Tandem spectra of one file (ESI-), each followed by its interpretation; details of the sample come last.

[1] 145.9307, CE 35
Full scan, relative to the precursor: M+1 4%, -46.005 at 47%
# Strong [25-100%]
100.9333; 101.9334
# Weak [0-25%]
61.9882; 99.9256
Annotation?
Reads as inorganic or metal-containing ion. (p = 0.80). Observed at 5.6 min.

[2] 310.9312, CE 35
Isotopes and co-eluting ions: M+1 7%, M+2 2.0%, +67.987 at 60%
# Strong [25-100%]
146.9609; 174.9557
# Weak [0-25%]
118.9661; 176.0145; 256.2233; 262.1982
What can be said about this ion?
Reads as inorganic or metal-containing ion. (p = 0.80). Observed at 5.6 min.

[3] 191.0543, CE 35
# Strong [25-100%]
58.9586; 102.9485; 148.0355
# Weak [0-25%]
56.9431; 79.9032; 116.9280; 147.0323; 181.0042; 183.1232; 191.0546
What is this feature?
Tentative composition C10H8NO3-. What was isolated is the M+1 isotope of that ion. The spectrum may be mixed. Observed at 5.6 min.

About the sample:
Source: Homo sapiens
Mass spectrometer: Thermo Fusion Tribrid Orbitrap
Study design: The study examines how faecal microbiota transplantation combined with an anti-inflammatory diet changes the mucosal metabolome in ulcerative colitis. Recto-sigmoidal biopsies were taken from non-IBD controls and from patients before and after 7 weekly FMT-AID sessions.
Clinical group: non-IBD control
Treatment: none (non-IBD control)
Material: colon biopsy
Run details: sample source: Biopsy; factor: Control
Data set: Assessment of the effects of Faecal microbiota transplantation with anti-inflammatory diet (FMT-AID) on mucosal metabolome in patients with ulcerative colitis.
